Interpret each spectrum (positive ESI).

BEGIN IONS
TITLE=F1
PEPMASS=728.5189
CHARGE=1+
79.0549 100 C6H7+
81.0705 436 C6H9+
83.0862 118 C6H11+
91.0557 67
93.0704 137 C7H9+
95.0860 428 C7H11+
97.1027 76
105.0714 57
107.0859 102 C8H11+
109.1015 249 C8H13+
113.0013 43
119.0872 61
121.1014 97 C9H13+
123.1170 109 C9H15+
133.1013 94 C10H13+
135.1168 64 C10H15+
137.1343 45
147.1185 53
149.1343 56
161.1347 52
169.0260 139 C4H10O5P+
184.0731 91 C5H15NO4P+
263.2411 58
337.2797 43
599.5035 999 C39H67O4+ (loss of CH8NO4P)
600.5071 506
601.5165 227
728.5255 95 precursor
END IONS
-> Tentative composition C40H75NO8P+. Observed at 446 s.

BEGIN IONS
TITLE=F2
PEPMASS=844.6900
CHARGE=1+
81.0705 136 C6H9+
83.0869 65
91.0555 62
93.0706 77 C7H9+
95.0860 147 C7H11+
105.0715 51
109.1014 89 C8H13+
119.0872 76
121.1014 92 C9H13+
133.1012 82 C10H13+
135.1170 71 C10H15+
245.2262 77 C18H29+
262.2527 655 C18H32N+
263.2391 62
263.2608 121
280.2633 513 C18H34NO+
281.2679 118
298.2740 208 C18H36NO2+
299.2788 51
384.3828 77 C24H50NO2+
646.6129 195 C42H80NO3+ (loss of C6H14O7)
647.6169 93
664.6234 999 C42H82NO4+ (loss of C6H12O6)
665.6271 588 C46H81O2+ (loss of C2H13NO8)
666.6302 103
682.6334 235 C42H84NO5+ (loss of C6H10O5)
683.6378 159 C46H83O3+ (loss of C2H11NO7)
687.4825 60
END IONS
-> Tentatively the lipid HexCer 42:1;O4 (C48H93NO10, [M+H]+). Observed at 444 s.

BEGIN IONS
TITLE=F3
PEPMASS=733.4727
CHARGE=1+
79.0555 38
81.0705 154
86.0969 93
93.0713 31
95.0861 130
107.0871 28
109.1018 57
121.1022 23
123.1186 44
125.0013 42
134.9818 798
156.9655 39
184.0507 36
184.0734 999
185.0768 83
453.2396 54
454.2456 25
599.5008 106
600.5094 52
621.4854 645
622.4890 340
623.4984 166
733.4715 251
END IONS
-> By mass alone: 109.1018 C8H13+, 95.0861 C7H11+, 86.0969 C5H12N+, 81.0705 C6H9+. Formula: undetermined. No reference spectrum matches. Observed at 465 s.

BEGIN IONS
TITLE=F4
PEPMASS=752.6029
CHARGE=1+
79.0550 31
81.0706 51 C6H9+
83.0868 21
91.0547 33
93.0705 37
94.0657 48 C6H8N+
95.0859 51 C7H11+
105.0714 22
107.0870 32
109.1015 28
119.0857 35
121.1013 46 C9H13+
133.1014 26
135.1188 32
184.0762 27
245.2302 35
250.2534 58 C17H32N+
262.2529 999 C18H32N+
263.2563 194
280.2638 64 C18H34NO+
328.3201 31
572.5400 118 C38H70NO2+ (loss of C6H12O6)
573.5436 77
574.5536 52
575.5602 25
590.5627 27
752.6074 24 precursor
END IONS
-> Tentatively the lipid HexCer 38:3;O2 (C44H81NO8, [M+H]+). Observed at 446 s.

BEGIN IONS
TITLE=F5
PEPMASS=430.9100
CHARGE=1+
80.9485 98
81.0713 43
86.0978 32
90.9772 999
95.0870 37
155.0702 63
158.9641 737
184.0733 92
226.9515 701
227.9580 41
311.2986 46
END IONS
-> Reads as inorganic or metal-containing ion. Observed at 466 s.

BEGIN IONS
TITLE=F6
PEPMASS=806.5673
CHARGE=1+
79.0548 20
81.0704 89 C6H9+
83.0861 35
86.0970 377 C5H12N+
87.1002 20
93.0703 32
95.0860 94 C7H11+
97.1016 28
107.0859 25
109.1015 44 C8H13+
121.1013 32
135.1167 27
146.9817 999 C2H5NaO4P+
147.9850 22
601.5185 65
602.5234 31
603.5324 21
623.5003 285
624.5037 155
625.5141 78
667.4548 33
747.4924 170 C41H73NaO8P+ (loss of C3H9N)
748.4966 100
749.5065 55
806.5698 161 precursor
END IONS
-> C44H82NNaO8P+; most likely C44H82NO8P as [M+Na]+. No structure assigned. Class: Glycerophospholipids. Observed at 465 s.

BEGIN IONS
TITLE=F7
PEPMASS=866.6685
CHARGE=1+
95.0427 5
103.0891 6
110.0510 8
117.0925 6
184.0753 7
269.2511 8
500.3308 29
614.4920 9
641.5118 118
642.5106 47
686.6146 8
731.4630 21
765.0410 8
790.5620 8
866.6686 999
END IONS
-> Tentative composition C48H93NNaO10+. This scan alone may not settle the call. Observed at 457 s.

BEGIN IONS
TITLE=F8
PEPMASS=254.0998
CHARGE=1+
86.0606 31
87.0446 583 C4H7O2+ (loss of C6H10NNaO3)
88.0479 30
101.0602 46 C5H9O2+ (loss of C5H8NNaO3)
172.0969 999 C8H14NO3+ (loss of C2H3NaO2)
173.1005 102
186.1125 73 C9H16NO3+ (loss of CHNaO2)
194.0788 59 C8H13NNaO3+ (loss of C2H4O2)
254.0995 162 precursor
END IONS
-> [M+Na]+ of C10H17NO5; best candidate, uncertain: 2-[acetyl(2-acetyloxyethyl)amino]ethyl acetate, CC(=O)OCCN(CCOC(C)=O)C(C)=O. Class: Carboxylic acids and derivatives. Observed at 449 s.
Chance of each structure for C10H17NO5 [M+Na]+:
  2-[acetyl(2-acetyloxyethyl)amino]ethyl acetate, CC(=O)OCCN(CCOC(C)=O)C(C)=O 65%
  something else 35%

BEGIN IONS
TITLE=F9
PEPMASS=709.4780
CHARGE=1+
79.0556 44
81.0705 159 C6H9+
83.0869 50
85.1024 36
93.0713 50
95.0860 189 C7H11+
109.1017 96 C8H13+
121.1025 50
123.1184 48
134.9818 999 CH5NaO4P+
137.1334 20
453.2463 41
575.5012 171 C35H68NaO4+ (loss of C3H3O4P)
576.5038 88
597.4852 714
598.4883 372
599.4983 137
709.4754 275 precursor
END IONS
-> C38H71NaO8P+; most likely C38H71O8P as [M+Na]+. No structure assigned. Class: Glycerophospholipids. Observed at 458 s.
Chance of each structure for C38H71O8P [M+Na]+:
  CCCCCC=CCC=CCCCCCCCC(=O)OC(COC(=O)CCCCCCCCCCCCCCC)COP(=O)(O)OC 30%
  CCCC=CCC=CCCCCCCCC(=O)OC(COC(=O)CCCCCCCCCCCCCCCCC)COP(=O)(O)OC 7%
  something else 63%

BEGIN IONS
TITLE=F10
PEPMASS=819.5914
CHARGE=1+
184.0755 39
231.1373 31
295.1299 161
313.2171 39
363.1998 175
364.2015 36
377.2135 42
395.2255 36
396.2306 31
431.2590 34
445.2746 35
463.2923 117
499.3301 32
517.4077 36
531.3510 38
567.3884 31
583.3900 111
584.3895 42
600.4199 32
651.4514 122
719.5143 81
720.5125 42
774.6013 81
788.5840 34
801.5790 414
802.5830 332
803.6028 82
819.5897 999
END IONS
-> Tentative composition C53H80NaO5+. Observed at 453 s.

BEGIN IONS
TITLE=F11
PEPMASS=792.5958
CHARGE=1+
81.0712 6
95.0861 9 C7H11+
107.0871 5
109.1026 6
121.1029 6
146.9836 7
184.0758 5 C12H10NO+
198.9743 19
203.0557 5 C8H11O6+
283.2670 7
335.2570 15 C19H36NaO3+
376.3244 7
482.3083 30 C24H45NNaO7+
483.3211 7 C26H45NO7+•
630.5519 6
792.5957 999 precursor
END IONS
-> Likely the lipid HexCer 38:2;O3 (C44H83NO9, [M+Na]+). Observed at 456 s.

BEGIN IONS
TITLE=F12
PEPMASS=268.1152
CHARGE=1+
87.0446 503 C4H7O2+ (loss of C7H12NNaO3)
90.9779 24
98.9857 72
101.0602 577 C5H9O2+ (loss of C6H10NNaO3)
172.0968 690 C8H14NO3+ (loss of C3H5NaO2)
173.1005 74
186.1125 999 C9H16NO3+ (loss of C2H3NaO2)
187.1158 136
194.0807 45 C10H12NO3+ (loss of CH7NaO2)
208.0977 70 C11H14NO3+ (loss of H5NaO2)
END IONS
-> C11H19NNaO5+; most likely C11H19NO5 as [M+Na]+. No structure assigned. Class: Carboxylic acids and derivatives. This ion alone may not settle the call. Observed at 454 s.

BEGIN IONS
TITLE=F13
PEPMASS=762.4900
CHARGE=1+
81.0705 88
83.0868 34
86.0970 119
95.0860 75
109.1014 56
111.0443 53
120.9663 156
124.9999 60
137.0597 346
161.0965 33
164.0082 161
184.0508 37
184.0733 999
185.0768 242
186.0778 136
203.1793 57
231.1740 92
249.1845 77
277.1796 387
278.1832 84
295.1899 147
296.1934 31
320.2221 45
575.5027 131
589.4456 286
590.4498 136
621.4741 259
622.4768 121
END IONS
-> Mass differences fit C2H8NO4P to 621.4741. By mass alone: 111.0443 C6H7O2+, 109.1014 C8H13+, 95.0860 C7H11+, 86.0970 C5H12N+, 81.0705 C6H9+. Formula: undetermined. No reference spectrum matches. Observed at 464 s.

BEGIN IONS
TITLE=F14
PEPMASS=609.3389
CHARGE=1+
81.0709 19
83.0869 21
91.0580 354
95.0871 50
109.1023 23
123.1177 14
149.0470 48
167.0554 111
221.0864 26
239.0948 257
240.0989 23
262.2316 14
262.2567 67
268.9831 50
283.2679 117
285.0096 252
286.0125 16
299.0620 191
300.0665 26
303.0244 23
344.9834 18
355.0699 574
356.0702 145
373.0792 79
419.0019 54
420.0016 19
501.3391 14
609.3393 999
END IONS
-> Reads as siloxane background ion. Observed at 459 s.

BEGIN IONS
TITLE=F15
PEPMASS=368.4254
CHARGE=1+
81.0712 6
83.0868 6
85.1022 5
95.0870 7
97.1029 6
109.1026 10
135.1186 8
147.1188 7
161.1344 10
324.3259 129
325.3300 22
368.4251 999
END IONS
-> Tentative composition C25H54N+. This scan alone may not settle the call. Observed at 448 s.

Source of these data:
Source: Zea mays
Mass spectrometer: Q-Exactive
Study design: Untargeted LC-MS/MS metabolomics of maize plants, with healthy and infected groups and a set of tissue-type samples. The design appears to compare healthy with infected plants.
Method: Q-Exactive LC-MS/MS
Health: infected
Study: 3D-Maize I
Repository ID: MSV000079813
